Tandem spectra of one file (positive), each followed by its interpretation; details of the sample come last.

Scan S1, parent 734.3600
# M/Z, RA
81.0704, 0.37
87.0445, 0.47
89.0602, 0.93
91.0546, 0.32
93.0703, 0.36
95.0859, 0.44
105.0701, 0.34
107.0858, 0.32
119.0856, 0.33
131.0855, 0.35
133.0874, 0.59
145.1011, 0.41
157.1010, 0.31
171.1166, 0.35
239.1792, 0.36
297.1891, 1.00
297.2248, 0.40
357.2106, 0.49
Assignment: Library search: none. No confident formula. Fragments with one fitting formula: 171.1166 C13H15+, 157.1010 C12H13+, 145.1011 C11H13+, 131.0855 C10H11+, 119.0856 C9H11+, 107.0858 C8H11+, 105.0701 C8H9+, 95.0859 C7H11+, 93.0703 C7H9+, 91.0546 C7H7+, 89.0602 C4H9O2+, 87.0445 C4H7O2+, 81.0704 C6H9+. Possible markers: 91.0546 (benzyl or tropylium), 89.0602 (polyethylene glycol unit). RT 5.1 min.

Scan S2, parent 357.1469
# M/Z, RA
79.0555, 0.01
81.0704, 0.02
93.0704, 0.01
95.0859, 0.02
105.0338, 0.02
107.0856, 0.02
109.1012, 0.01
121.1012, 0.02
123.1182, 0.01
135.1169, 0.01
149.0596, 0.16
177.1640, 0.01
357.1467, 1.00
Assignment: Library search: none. Ranked ion formulas (unconfirmed): C24H21O3+ 0.22. Fragments with one fitting formula: 135.1169 C10H15+, 121.1012 C9H13+, 109.1012 C8H13+, 107.0856 C8H11+, 95.0859 C7H11+, 93.0704 C7H9+, 81.0704 C6H9+. RT 5.0 min.

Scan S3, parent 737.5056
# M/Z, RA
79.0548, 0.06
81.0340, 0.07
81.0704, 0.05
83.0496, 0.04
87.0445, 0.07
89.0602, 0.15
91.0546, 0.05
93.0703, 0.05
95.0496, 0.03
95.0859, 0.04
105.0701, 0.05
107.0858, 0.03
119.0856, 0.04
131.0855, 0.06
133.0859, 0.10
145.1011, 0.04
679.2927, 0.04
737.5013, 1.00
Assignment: Best ion formula, uncertain: C36H74NaO13+. Another ion of the same compound would help confirm this. Confidence 0.58. RT 5.0 min.
Annotated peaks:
  79.0548: C6H7+
  81.0340: C5H5O+
  81.0704: C6H9+
  83.0496: C5H7O+
  87.0445: C4H7O2+
  89.0602: C4H9O2+
  91.0546: C7H7+
  93.0703: C7H9+
  95.0496: C6H7O+
  95.0859: C7H11+
  105.0701: C8H9+
  107.0858: C8H11+
  119.0856: C9H11+
  131.0855: C10H11+
  145.1011: C11H13+
  737.5013: C36H74NaO13+ precursor

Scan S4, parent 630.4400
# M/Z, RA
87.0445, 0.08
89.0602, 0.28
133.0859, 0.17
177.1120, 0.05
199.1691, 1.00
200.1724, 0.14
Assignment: [M+NH4]+ of C30H60O12; best candidate, uncertain: CCCCCCCCCC(=O)OCCOCCOCCOCCOCCOCCOCCOCCOCCOCCO. Confidence 0.59. RT 5.0 min.
Possible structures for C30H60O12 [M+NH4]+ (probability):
  CCCCCCCCCC(=O)OCCOCCOCCOCCOCCOCCOCCOCCOCCOCCO 59%
  none of these 41%
Annotated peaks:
  87.0445: C4H7O2+
  89.0602: C4H9O2+
  199.1691: C12H23O2+

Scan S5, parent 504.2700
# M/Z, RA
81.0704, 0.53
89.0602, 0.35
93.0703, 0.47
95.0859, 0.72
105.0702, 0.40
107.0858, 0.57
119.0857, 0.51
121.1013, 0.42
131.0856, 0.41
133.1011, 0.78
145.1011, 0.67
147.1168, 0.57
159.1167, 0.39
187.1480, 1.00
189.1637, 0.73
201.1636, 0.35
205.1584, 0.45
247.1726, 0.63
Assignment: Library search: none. Ranked ion formulas (unconfirmed): C26H38N3O7+ 0.22. Fragments with one fitting formula: 159.1167 C12H15+, 147.1168 C11H15+, 145.1011 C11H13+, 131.0856 C10H11+, 121.1013 C9H13+, 119.0857 C9H11+, 107.0858 C8H11+, 105.0702 C8H9+, 95.0859 C7H11+, 93.0703 C7H9+, 89.0602 C4H9O2+, 81.0704 C6H9+. Possible markers: 89.0602 (polyethylene glycol unit). RT 5.1 min.

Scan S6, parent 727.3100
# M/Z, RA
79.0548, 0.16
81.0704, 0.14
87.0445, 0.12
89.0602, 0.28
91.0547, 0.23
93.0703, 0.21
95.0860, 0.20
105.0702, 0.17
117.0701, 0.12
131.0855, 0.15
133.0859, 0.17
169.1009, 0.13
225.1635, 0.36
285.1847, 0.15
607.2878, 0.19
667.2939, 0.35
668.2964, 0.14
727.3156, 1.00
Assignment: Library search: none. Ranked ion formulas (unconfirmed): C42H47O11+ 0.50. Fragments with one fitting formula: 169.1009 C13H13+, 131.0855 C10H11+, 117.0701 C9H9+, 105.0702 C8H9+, 95.0860 C7H11+, 93.0703 C7H9+, 91.0547 C7H7+, 89.0602 C4H9O2+, 87.0445 C4H7O2+, 81.0704 C6H9+, 79.0548 C6H7+. Possible markers: 91.0547 (benzyl or tropylium), 89.0602 (polyethylene glycol unit). RT 5.0 min.

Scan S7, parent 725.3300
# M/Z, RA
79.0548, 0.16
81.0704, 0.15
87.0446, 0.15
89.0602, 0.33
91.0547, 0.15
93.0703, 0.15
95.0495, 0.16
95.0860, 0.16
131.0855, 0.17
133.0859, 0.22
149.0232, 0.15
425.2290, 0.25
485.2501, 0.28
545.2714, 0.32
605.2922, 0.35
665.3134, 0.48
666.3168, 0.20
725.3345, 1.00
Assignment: Best ion formula, uncertain: C43H49O10+. Confidence 0.53. RT 5.0 min.
Annotated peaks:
  79.0548: C6H7+
  81.0704: C6H9+
  87.0446: C4H7O2+
  91.0547: C7H7+
  93.0703: C7H9+
  95.0495: C6H7O+
  95.0860: C7H11+
  131.0855: C10H11+
  149.0232: C8H5O3+
  425.2290: C33H29+
  485.2501: C35H33O2+
  545.2714: C37H37O4+ (C6H12O6 lost)
  605.2922: C39H41O6+ (C4H8O4 lost)
  665.3134: C41H45O8+ (C2H4O2 lost)
  725.3345: C43H49O10+ precursor

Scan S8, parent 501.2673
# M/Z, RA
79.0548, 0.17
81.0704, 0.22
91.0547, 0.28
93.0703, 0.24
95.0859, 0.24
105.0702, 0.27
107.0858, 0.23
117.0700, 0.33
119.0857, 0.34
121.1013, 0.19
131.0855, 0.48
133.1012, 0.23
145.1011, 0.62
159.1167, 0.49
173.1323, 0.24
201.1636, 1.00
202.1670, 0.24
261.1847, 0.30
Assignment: Best ion formula, uncertain: C25H41O10+. Confidence 0.59. RT 5.0 min.
Annotated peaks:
  79.0548: C6H7+
  81.0704: C6H9+
  91.0547: C7H7+
  93.0703: C7H9+
  95.0859: C7H11+
  105.0702: C8H9+
  107.0858: C8H11+
  117.0700: C9H9+
  119.0857: C9H11+
  121.1013: C9H13+
  131.0855: C10H11+
  145.1011: C11H13+
  159.1167: C12H15+
  173.1323: C13H17+
  201.1636: C15H21+
  261.1847: C17H25O2+

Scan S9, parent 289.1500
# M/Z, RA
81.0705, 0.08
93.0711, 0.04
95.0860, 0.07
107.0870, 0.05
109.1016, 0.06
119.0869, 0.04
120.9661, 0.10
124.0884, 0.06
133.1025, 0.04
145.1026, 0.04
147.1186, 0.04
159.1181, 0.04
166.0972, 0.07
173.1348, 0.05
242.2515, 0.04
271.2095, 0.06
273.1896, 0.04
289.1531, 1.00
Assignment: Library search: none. No confident formula. Fragments with one fitting formula: 166.0972 C8H12N3O+, 81.0705 C6H9+. RT 5.0 min.

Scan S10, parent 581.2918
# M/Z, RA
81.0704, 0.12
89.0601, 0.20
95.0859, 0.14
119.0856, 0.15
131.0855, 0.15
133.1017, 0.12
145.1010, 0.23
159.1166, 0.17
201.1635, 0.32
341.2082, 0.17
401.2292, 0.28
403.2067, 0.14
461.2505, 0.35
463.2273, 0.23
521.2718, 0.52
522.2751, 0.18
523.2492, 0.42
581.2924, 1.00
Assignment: Best ion formula, uncertain: C28H46NaO11+. Another ion of the same compound would help confirm this. Confidence 0.57. RT 5.0 min.
Annotated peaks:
  81.0704: C6H9+
  89.0601: C4H9O2+
  95.0859: C7H11+
  119.0856: C9H11+
  131.0855: C10H11+
  145.1010: C11H13+
  159.1166: C12H15+
  201.1635: C15H21+
  341.2082: C20H30NaO3+
  401.2292: C22H34NaO5+ (C6H12O6 lost)
  461.2505: C24H38NaO7+ (C4H8O4 lost)
  521.2718: C26H42NaO9+ (C2H4O2 lost)
  581.2924: C28H46NaO11+ precursor

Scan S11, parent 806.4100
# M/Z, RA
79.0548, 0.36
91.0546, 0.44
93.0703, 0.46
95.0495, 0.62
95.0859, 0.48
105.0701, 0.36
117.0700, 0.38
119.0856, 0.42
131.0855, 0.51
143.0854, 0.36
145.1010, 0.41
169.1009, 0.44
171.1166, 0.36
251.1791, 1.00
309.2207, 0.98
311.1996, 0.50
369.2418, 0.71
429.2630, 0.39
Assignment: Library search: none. No confident formula. Fragments with one fitting formula: 171.1166 C13H15+, 169.1009 C13H13+, 145.1010 C11H13+, 143.0854 C11H11+, 131.0855 C10H11+, 119.0856 C9H11+, 117.0700 C9H9+, 105.0701 C8H9+, 95.0859 C7H11+, 95.0495 C6H7O+, 93.0703 C7H9+, 91.0546 C7H7+, 79.0548 C6H7+. Possible markers: 91.0546 (benzyl or tropylium). RT 5.1 min.

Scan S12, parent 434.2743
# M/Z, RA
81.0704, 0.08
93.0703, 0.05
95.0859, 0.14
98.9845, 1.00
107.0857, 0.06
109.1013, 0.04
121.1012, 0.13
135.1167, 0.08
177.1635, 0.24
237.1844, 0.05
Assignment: C21H40NO8+; most likely C21H36O8 as [M+NH4]+. No structure assigned. Much of the strong signal is not assigned to this ion. RT 5.1 min.

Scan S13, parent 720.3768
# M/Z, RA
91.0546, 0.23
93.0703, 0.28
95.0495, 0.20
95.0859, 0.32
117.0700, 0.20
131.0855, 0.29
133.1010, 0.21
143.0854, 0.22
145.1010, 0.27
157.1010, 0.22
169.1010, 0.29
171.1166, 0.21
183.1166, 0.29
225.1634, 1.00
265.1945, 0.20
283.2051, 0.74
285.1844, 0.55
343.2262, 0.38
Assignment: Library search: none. Ranked ion formulas (unconfirmed): C34H58NO15+ 0.24. Fragments with one fitting formula: 171.1166 C13H15+, 169.1010 C13H13+, 157.1010 C12H13+, 145.1010 C11H13+, 143.0854 C11H11+, 131.0855 C10H11+, 117.0700 C9H9+, 95.0859 C7H11+, 95.0495 C6H7O+, 93.0703 C7H9+, 91.0546 C7H7+. Possible markers: 91.0546 (benzyl or tropylium). RT 5.0 min.

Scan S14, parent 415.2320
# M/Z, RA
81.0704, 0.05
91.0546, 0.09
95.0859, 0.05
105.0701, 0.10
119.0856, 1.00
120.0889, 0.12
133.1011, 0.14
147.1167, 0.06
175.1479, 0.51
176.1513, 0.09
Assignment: C21H35O8+; most likely C21H34O8 as [M+H]+. No structure assigned. Confidence 0.89. RT 5.0 min.
Possible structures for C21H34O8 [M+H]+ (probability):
  CC(=O)OC(C)C=CC1=C(C)CC(OC2OC(CO)C(O)C(O)C2O)CC1(C)C (in silico) 11%
  none of these 89%
Annotated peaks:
  81.0704: C6H9+
  91.0546: C7H7+
  95.0859: C7H11+
  105.0701: C8H9+
  119.0856: C9H11+
  147.1167: C11H15+
  175.1479: C13H19+

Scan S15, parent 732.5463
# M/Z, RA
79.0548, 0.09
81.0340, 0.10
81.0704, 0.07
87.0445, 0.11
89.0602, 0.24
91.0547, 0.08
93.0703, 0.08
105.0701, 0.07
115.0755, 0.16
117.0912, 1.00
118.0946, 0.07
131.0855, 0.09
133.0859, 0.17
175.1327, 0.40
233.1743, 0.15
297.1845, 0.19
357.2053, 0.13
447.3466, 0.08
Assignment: [M+NH4]+ of C36H74O13; best candidate, uncertain: PPG (12), CC(O)COC(C)COC(C)COC(C)COC(C)COC(C)COC(C)COC(C)COC(C)COC(C)COC(C)COC(C)CO. Class: Organooxygen compounds. Confidence 0.65. RT 5.0 min.
Possible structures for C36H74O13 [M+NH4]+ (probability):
  PPG (12), CC(O)COC(C)COC(C)COC(C)COC(C)COC(C)COC(C)COC(C)COC(C)COC(C)COC(C)COC(C)CO 65%
  OCCCOCCCOCCCOCCCOCCCOCCCOCCCOCCCOCCCOCCCOCCCOCCCO 5%
  none of these 30%
Annotated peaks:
  79.0548: C6H7+
  81.0340: C5H5O+
  81.0704: C6H9+
  87.0445: C4H7O2+
  89.0602: C4H9O2+
  91.0547: C7H7+
  93.0703: C7H9+
  105.0701: C8H9+
  115.0755: C6H11O2+
  117.0912: C6H13O2+
  131.0855: C10H11+
  175.1327: C9H19O3+
  233.1743: C12H25O4+
  297.1845: C20H25O2+
  357.2053: C22H29O4+

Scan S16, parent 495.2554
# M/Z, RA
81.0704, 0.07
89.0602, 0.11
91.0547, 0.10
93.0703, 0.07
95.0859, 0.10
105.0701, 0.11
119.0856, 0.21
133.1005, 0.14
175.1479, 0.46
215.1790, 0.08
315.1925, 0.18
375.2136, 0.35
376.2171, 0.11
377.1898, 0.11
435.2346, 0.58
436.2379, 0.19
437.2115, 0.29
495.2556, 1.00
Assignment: C24H40NaO9+; most likely C24H40O9 as [M+Na]+. No structure assigned. Confidence 0.78. RT 5.1 min.
Annotated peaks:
  81.0704: C6H9+
  89.0602: C4H9O2+
  91.0547: C7H7+
  93.0703: C7H9+
  95.0859: C7H11+
  105.0701: C8H9+
  119.0856: C9H11+
  175.1479: C13H19+
  215.1790: C16H23+
  315.1925: C18H28NaO3+ (C6H12O6 lost)
  375.2136: C20H32NaO5+ (C4H8O4 lost)
  435.2346: C22H36NaO7+ (C2H4O2 lost)
  495.2556: C24H40NaO9+ precursor

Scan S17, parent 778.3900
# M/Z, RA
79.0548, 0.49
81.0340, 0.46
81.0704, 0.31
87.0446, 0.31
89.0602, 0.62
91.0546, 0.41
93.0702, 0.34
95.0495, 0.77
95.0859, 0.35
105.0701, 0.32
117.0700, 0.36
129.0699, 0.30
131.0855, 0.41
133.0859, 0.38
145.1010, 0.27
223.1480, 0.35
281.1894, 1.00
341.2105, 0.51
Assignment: Best ion formula, uncertain: C36H60NO17+. Confidence 0.61. RT 5.0 min.
Annotated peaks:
  79.0548: C6H7+
  81.0340: C5H5O+
  81.0704: C6H9+
  87.0446: C4H7O2+
  89.0602: C4H9O2+
  91.0546: C7H7+
  93.0702: C7H9+
  95.0495: C6H7O+
  95.0859: C7H11+
  105.0701: C8H9+
  117.0700: C9H9+
  129.0699: C10H9+
  131.0855: C10H11+
  145.1010: C11H13+
  223.1480: C17H19+
  281.1894: C20H25O+
  341.2105: C22H29O3+

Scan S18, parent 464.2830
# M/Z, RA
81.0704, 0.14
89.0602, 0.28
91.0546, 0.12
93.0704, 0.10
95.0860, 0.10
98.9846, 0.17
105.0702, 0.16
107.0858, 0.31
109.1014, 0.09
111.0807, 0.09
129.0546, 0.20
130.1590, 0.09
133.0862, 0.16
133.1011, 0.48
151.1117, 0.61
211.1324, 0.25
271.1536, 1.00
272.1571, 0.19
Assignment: C22H42NO9+; most likely C22H38O9 as [M+NH4]+. No structure assigned. Confidence 0.82. RT 5.1 min.
Annotated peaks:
  81.0704: C6H9+
  89.0602: C4H9O2+
  91.0546: C7H7+
  93.0704: C7H9+
  95.0860: C7H11+
  105.0702: C8H9+
  107.0858: C8H11+
  109.1014: C8H13+
  111.0807: C7H11O+
  129.0546: C6H9O3+
  151.1117: C10H15O+
  211.1324: C12H19O3+
  271.1536: C14H23O5+ (C8H19NO4 lost)

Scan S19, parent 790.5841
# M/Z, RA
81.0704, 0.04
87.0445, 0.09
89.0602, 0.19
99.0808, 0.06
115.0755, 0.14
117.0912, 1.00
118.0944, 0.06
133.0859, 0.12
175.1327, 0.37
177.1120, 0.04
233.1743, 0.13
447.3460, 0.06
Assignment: [M+NH4]+ of C39H80O14, probably CC(O)COC(C)COC(C)COC(C)COC(C)COC(C)COC(C)COC(C)COC(C)COC(C)COC(C)COC(C)COC(C)CO. Class: Organooxygen compounds. Confidence 0.72. RT 5.1 min.
Possible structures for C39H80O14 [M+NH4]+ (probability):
  CC(O)COC(C)COC(C)COC(C)COC(C)COC(C)COC(C)COC(C)COC(C)COC(C)COC(C)COC(C)COC(C)CO 72%
  none of these 28%
Annotated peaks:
  81.0704: C6H9+
  87.0445: C4H7O2+
  89.0602: C4H9O2+ (piece *COC(C)CO)
  99.0808: C6H11O+
  115.0755: C6H11O2+
  117.0912: C6H13O2+
  175.1327: C9H19O3+
  233.1743: C12H25O4+

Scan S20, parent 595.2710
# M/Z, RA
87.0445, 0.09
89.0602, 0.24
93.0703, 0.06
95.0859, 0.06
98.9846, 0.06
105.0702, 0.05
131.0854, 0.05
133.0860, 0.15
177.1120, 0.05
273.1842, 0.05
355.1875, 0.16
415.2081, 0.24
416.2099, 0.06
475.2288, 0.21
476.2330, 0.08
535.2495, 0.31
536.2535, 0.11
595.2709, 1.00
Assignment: C28H44NaO12+; most likely C28H44O12 as [M+Na]+. No structure assigned. Another ion of the same compound would help confirm this. Confidence 0.89. RT 5.0 min.
Annotated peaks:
  87.0445: C4H7O2+
  89.0602: C4H9O2+
  93.0703: C7H9+
  95.0859: C7H11+
  105.0702: C8H9+
  131.0854: C10H11+
  355.1875: C20H28NaO4+
  415.2081: C22H32NaO6+ (C6H12O6 lost)
  475.2288: C24H36NaO8+ (C4H8O4 lost)
  595.2709: C28H44NaO12+ precursor

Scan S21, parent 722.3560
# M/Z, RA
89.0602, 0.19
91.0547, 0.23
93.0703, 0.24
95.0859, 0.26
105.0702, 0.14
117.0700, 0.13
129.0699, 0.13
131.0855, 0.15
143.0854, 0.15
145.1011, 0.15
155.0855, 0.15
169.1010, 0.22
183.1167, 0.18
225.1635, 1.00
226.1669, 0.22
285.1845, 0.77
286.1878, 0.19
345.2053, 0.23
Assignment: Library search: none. No confident formula. Fragments with one fitting formula: 169.1010 C13H13+, 155.0855 C12H11+, 145.1011 C11H13+, 143.0854 C11H11+, 131.0855 C10H11+, 129.0699 C10H9+, 117.0700 C9H9+, 105.0702 C8H9+, 95.0859 C7H11+, 93.0703 C7H9+, 91.0547 C7H7+, 89.0602 C4H9O2+. Possible markers: 91.0547 (benzyl or tropylium), 89.0602 (polyethylene glycol unit). RT 5.0 min.

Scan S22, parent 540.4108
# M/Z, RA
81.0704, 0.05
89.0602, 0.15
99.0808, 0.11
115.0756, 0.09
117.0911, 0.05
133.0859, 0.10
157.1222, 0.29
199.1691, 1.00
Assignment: Best ion formula, uncertain: C27H58NO9+. Confidence 0.54. RT 5.0 min.
Possible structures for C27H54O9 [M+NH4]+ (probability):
  CCCCCCCCCC(=O)OCCOCCOCCOCCOCCOCCOCCOC(C)C 33%
  none of these 67%
Annotated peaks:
  81.0704: C6H9+
  89.0602: C4H9O2+
  99.0808: C6H11O+
  115.0756: C6H11O2+
  117.0911: C6H13O2+
  157.1222: C9H17O2+
  199.1691: C12H23O2+

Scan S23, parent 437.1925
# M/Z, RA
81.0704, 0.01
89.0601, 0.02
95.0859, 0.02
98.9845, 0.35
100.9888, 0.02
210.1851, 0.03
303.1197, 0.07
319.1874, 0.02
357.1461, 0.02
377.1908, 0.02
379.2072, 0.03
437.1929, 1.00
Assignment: C24H30NaO6+; most likely C24H30O6 as [M+Na]+. No structure assigned. A better scan would help confirm this. Confidence 0.81. RT 5.0 min.
Possible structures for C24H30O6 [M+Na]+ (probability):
  Dimethyldibenzylidene sorbitol, Cc1ccc(C2OC3COC(c4ccc(C)c(C)c4)OC3C(C(O)CO)O2)cc1C 19%
  CCc1ccc(C2OC3COC(c4ccc(CC)cc4)OC3C(C(O)CO)O2)cc1 4%
  Cc1ccc(C2OC3COC(c4ccc(C)cc4C)OC3C(C(O)CO)O2)c(C)c1 4%
  Cc1ccc(C2OCC(C3OC(c4ccc(C)c(C)c4)OC3C(O)CO)O2)cc1C 3%
  none of these 70%
Annotated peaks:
  81.0704: C6H9+
  95.0859: C7H11+
  303.1197: C15H20NaO5+ (C9H10O lost)
  437.1929: C24H30NaO6+ precursor

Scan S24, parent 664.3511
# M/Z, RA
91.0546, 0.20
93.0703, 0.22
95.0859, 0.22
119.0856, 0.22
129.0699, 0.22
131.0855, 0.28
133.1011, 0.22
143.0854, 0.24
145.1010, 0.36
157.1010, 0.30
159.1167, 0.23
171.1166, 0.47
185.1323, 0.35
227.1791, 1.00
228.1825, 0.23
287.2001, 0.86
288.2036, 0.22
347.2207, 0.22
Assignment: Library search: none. No confident formula. Fragments with one fitting formula: 171.1166 C13H15+, 159.1167 C12H15+, 157.1010 C12H13+, 145.1010 C11H13+, 143.0854 C11H11+, 131.0855 C10H11+, 129.0699 C10H9+, 119.0856 C9H11+, 95.0859 C7H11+, 93.0703 C7H9+, 91.0546 C7H7+. Possible markers: 91.0546 (benzyl or tropylium). RT 5.1 min.

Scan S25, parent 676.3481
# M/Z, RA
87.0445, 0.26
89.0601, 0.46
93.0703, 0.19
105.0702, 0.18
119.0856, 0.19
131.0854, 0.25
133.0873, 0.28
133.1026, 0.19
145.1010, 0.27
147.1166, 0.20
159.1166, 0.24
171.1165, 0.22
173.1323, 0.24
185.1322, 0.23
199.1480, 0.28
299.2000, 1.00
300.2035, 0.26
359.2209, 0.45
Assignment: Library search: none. Ranked ion formulas (unconfirmed): C39H50NO9+ 0.23. Fragments with one fitting formula: 173.1323 C13H17+, 171.1165 C13H15+, 159.1166 C12H15+, 147.1166 C11H15+, 145.1010 C11H13+, 131.0854 C10H11+, 119.0856 C9H11+, 105.0702 C8H9+, 93.0703 C7H9+, 89.0601 C4H9O2+, 87.0445 C4H7O2+. Possible markers: 89.0601 (polyethylene glycol unit). RT 5.1 min.

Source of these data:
Source: Homo sapiens
Mass spectrometer: Q Exactive
Preparation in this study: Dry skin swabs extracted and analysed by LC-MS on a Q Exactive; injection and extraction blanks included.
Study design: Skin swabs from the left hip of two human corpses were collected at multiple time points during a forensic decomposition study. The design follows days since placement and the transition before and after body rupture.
Material: skin swab, left hip (dry swab)
Clinical group: pre rupture
Time: 0 days since placement
Dataset: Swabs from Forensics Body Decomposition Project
Keywords: Corpse, Swab, Decomposition
